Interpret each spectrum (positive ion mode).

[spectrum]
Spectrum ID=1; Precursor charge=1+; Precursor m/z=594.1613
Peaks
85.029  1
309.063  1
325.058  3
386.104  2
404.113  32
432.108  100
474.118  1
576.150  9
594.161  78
Mass differences fit C6H10O5 to 432.108. Candidate ion formulas, none certain: C30H28NO12+, score 0.85. If C30H28NO12+: assigned ions: 576.150 C30H26NO11+, 432.108 C24H18NO7+, 404.113 C23H18NO6+. RT = 2.1 min

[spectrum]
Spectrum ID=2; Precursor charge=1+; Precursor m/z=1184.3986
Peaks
85.029  10 = C4H5O2+
107.050  7 = C7H7O+
215.070  13 = C13H11O3+
229.086  21 = C14H13O3+
371.090  5 = C23H15O5+
453.131  5
463.118  5 = C29H19O6+
465.130  10
481.126  5
493.128  18 = C30H21O7+
569.161  8
575.171  13
587.170  100
611.168  5
629.180  6
681.211  76
749.228  10 = C35H41O18+
843.261  14
The ion is C60H66NO24+. Class: 2-arylbenzofuran flavonoids. Confidence 0.91. RT = 2.1 min

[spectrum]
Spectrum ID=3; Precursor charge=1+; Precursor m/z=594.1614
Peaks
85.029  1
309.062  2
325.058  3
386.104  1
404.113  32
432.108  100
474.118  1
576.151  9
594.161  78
Mass differences fit C6H10O5 to 432.108. Candidate ion formulas, none certain: C30H28NO12+, score 0.81. If C30H28NO12+: fragment formulas: 576.151 C30H26NO11+, 432.108 C24H18NO7+, 404.113 C23H18NO6+. RT = 2.1 min

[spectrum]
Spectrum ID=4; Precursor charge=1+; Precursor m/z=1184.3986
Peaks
85.029  9 = C4H5O2+
107.049  7 = C7H7O+
215.070  10 = C13H11O3+
229.086  28 = C14H13O3+
453.134  5 = C28H21O6+
463.115  5
465.133  9 = C29H21O6+
493.126  21 = C30H21O7+
569.159  9
575.170  15
587.170  100
611.172  6
629.179  7
681.211  81
705.207  6
723.221  5
749.221  11 = C42H37O13+
843.261  16 = C48H43O14+
The ion is C60H66NO24+. Class: 2-arylbenzofuran flavonoids. Confidence 0.91. RT = 2.1 min

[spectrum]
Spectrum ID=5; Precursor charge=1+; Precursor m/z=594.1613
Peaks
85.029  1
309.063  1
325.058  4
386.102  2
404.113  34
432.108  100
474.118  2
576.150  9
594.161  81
Mass differences fit C6H10O5 to 432.108. Candidate ion formulas, none certain: C30H28NO12+, score 0.85. If C30H28NO12+: assigned ions: 576.150 C30H26NO11+, 432.108 C24H18NO7+, 404.113 C23H18NO6+. RT = 2.1 min

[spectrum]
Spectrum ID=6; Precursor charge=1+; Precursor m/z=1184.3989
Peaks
85.029  9 = C4H5O2+
107.050  9 = C7H7O+
215.070  10 = C13H11O3+
229.085  22 = C14H13O3+
336.132  5
336.170  4
371.087  5
465.133  11 = C29H21O6+
481.127  6 = C29H21O7+
493.127  19 = C30H21O7+
569.159  9
575.172  13
587.170  100
611.167  6
681.212  87
745.796  5
749.226  15
843.264  22 = C48H43O14+
The ion is C60H66NO24+. Confidence 0.91. RT = 2.1 min

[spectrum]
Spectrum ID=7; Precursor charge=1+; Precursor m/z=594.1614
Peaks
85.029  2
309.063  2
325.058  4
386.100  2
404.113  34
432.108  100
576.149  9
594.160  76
Mass differences fit C6H10O5 to 432.108. Candidate ion formulas, none certain: C30H28NO12+, score 0.85. The first would be C30H27NO12 as [M+H]+. If C30H28NO12+: peaks explained: 576.149 C30H26NO11+, 432.108 C24H18NO7+, 404.113 C23H18NO6+. RT = 2.1 min

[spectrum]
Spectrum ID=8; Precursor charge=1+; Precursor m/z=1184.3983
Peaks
85.029  10 = C4H5O2+
107.049  7 = C7H7O+
215.070  9 = C13H11O3+
229.086  24 = C14H13O3+
336.117  7
371.092  4 = C23H15O5+
453.132  8 = C28H21O6+
465.132  9 = C29H21O6+
481.126  7 = C29H21O7+
493.126  19 = C30H21O7+
569.159  7
575.166  14
587.170  100
611.170  7
629.182  4
681.211  81
749.221  10 = C42H37O13+
843.266  16 = C48H43O14+
The ion is C60H66NO24+. Class: 2-arylbenzofuran flavonoids. Confidence 0.91. RT = 2.1 min

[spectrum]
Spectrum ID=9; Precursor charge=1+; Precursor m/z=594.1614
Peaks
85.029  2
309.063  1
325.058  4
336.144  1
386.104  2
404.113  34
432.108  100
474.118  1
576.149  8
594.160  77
Mass differences fit C6H10O5 to 432.108. Candidate ion formulas, none certain: C30H28NO12+, score 0.86. If C30H28NO12+: main product ions: 576.149 C30H26NO11+, 432.108 C24H18NO7+, 404.113 C23H18NO6+. RT = 2.1 min

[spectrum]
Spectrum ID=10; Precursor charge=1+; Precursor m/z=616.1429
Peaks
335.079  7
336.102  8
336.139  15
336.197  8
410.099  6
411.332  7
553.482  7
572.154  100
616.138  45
Mass differences fit CO2 to 572.154. Candidate ion formulas, none certain: C30H27NNaO12+, score 0.17; C25H31NO15P+, score 0.16. RT = 2.1 min

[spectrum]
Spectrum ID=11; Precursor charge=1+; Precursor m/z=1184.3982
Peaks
85.029  8 = C4H5O2+
107.050  8 = C7H7O+
215.070  11 = C13H11O3+
229.086  24 = C14H13O3+
336.132  9
465.133  10 = C29H21O6+
481.128  5 = C29H21O7+
493.130  17 = C30H21O7+
569.157  8
575.169  12
587.170  100
611.170  7
629.178  6
681.212  75
723.211  5
745.891  6
749.220  10 = C42H37O13+
843.264  15 = C48H43O14+
The ion is C60H66NO24+. Confidence 0.91. RT = 2.1 min

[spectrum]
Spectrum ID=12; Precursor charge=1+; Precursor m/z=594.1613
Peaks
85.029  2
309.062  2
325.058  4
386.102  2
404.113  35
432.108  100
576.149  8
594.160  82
Mass differences fit C6H10O5 to 432.108. Candidate ion formulas, none certain: C30H28NO12+, score 0.81. If C30H28NO12+: fragments: 576.149 C30H26NO11+, 432.108 C24H18NO7+, 404.113 C23H18NO6+. RT = 2.1 min

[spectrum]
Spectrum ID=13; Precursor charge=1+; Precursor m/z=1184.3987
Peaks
85.029  5 = C4H5O2+
107.050  7 = C7H7O+
215.071  7 = C13H11O3+
229.086  21 = C14H13O3+
336.104  7
336.143  8 = C17H22NO6+
453.135  6 = C28H21O6+
463.122  6 = C22H23O11+
465.134  7 = C29H21O6+
493.130  15 = C30H21O7+
575.170  11
587.170  100
611.172  7
629.182  6
681.212  69
745.813  8
749.220  7 = C42H37O13+
843.257  16 = C37H47O22+
The ion is C60H66NO24+. Confidence 0.91. RT = 2.1 min

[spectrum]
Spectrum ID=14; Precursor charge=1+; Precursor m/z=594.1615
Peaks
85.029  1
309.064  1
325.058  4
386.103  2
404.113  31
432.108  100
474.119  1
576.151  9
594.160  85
Mass differences fit C6H10O5 to 432.108. Candidate ion formulas, none certain: C30H28NO12+, score 0.85. If C30H28NO12+: assigned ions: 576.151 C30H26NO11+, 432.108 C24H18NO7+, 404.113 C23H18NO6+. RT = 2.1 min

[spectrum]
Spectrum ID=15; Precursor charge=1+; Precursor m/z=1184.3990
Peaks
85.029  14 = C4H5O2+
107.050  10 = C7H7O+
215.070  15 = C13H11O3+
229.086  26 = C14H13O3+
292.026  7
304.087  6 = C8H18NO11+
336.122  14 = C20H18NO4+
409.743  6
418.984  6
425.358  8
465.132  8 = C29H21O6+
493.130  23 = C30H21O7+
569.161  9
575.171  10
587.171  100
681.211  83
705.202  8 = C33H37O17+
843.255  18
The ion is C60H66NO24+. Confidence 0.91. RT = 2.1 min

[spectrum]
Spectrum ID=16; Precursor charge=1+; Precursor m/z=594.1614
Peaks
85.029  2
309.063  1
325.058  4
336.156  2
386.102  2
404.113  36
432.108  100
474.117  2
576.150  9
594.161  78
Mass differences fit C6H10O5 to 432.108. Candidate ion formulas, none certain: C30H28NO12+, score 0.84. If C30H28NO12+: assigned ions: 576.150 C30H26NO11+, 432.108 C24H18NO7+, 404.113 C23H18NO6+. RT = 2.1 min

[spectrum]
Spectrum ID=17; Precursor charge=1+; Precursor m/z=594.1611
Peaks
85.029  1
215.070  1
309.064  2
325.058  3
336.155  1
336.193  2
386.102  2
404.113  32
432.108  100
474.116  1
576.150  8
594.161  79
Mass differences fit C6H10O5 to 432.108. Candidate ion formulas, none certain: C28H29NNaO12+, score 0.16. RT = 2.1 min

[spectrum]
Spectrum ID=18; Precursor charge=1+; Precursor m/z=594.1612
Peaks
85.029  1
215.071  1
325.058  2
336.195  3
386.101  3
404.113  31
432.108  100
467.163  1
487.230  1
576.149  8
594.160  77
Mass differences fit C6H10O5 to 432.108. Candidate ion formulas, none certain: C30H28NO12+, score 0.83. The first would be C30H27NO12 as [M+H]+. If C30H28NO12+: main product ions: 576.149 C30H26NO11+, 432.108 C24H18NO7+, 404.113 C23H18NO6+. RT = 2.2 min

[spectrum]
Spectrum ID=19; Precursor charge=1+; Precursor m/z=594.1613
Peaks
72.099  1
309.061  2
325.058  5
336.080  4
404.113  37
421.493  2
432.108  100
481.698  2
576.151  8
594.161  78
Mass differences fit C6H10O5 to 432.108. Candidate ion formulas, none certain: C30H28NO12+, score 0.80. The first would be C30H27NO12 as [M+H]+. If C30H28NO12+: main product ions: 576.151 C30H26NO11+, 432.108 C24H18NO7+, 404.113 C23H18NO6+. RT = 2.2 min

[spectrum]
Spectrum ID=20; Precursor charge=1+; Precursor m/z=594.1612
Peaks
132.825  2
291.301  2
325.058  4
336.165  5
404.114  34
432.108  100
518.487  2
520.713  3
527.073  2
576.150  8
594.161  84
Mass differences fit C6H10O5 to 432.108. Candidate ion formulas, none certain: C30H28NO12+, score 0.84. The first would be C30H27NO12 as [M+H]+. If C30H28NO12+: peaks explained: 576.150 C30H26NO11+, 432.108 C24H18NO7+, 404.114 C23H18NO6+. RT = 2.2 min

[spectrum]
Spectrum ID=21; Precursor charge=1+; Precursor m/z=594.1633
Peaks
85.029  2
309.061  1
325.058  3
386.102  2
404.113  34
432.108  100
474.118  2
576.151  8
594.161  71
Candidate ion formulas, none certain: C30H28NO12+, score 0.67. If C30H28NO12+: fragments: 576.151 C30H26NO11+, 432.108 C24H18NO7+, 404.113 C23H18NO6+. RT = 2.2 min

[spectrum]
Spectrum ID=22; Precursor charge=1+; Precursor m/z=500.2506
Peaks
93.897  4
137.060  6 = C8H9O2+
187.106  5
320.186  100 = C18H26NO4+
336.138  10
336.173  6
336.200  5
338.196  76 = C18H28NO5+
350.777  5
500.248  80 = C24H38NO10+ precursor
Likely formula C24H37NO10 ([M+H]+, ion C24H38NO10+). This scan alone may not settle the call. Confidence 0.89. RT = 2.3 min

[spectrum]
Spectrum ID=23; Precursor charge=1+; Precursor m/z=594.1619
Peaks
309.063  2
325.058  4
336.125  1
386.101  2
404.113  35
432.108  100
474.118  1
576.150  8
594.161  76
Mass differences fit C6H10O5 to 432.108. Candidate ion formulas, none certain: C30H28NO12+, score 0.84. If C30H28NO12+: main product ions: 576.150 C30H26NO11+, 432.108 C24H18NO7+, 404.113 C23H18NO6+. RT = 2.3 min

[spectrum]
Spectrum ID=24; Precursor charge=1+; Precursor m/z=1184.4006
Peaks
107.050  7 = C7H7O+
215.070  7 = C13H11O3+
229.087  27 = C14H13O3+
336.157  11 = C18H24O6+•
336.196  7 = C22H26NO2+
453.136  7
465.132  6 = C29H21O6+
493.128  11 = C30H21O7+
557.161  6
569.166  7
575.164  8
587.170  100
681.211  58
723.219  8 = C26H43O23+
745.899  7
749.216  6 = C31H41O21+
843.259  16
1138.454  5
The ion is C60H66NO24+. Confidence 0.91. RT = 2.3 min

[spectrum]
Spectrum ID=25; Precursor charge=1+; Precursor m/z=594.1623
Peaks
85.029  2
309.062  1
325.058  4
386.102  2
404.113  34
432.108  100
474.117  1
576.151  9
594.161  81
Mass differences fit C6H10O5 to 432.108. Candidate ion formulas, none certain: C30H28NO12+, score 0.76. If C30H28NO12+: assigned ions: 576.151 C30H26NO11+, 432.108 C24H18NO7+, 404.113 C23H18NO6+. RT = 2.3 min

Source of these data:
Species: Welwitschia mirabilis
Acquired on: Orbitrap Fusion
Run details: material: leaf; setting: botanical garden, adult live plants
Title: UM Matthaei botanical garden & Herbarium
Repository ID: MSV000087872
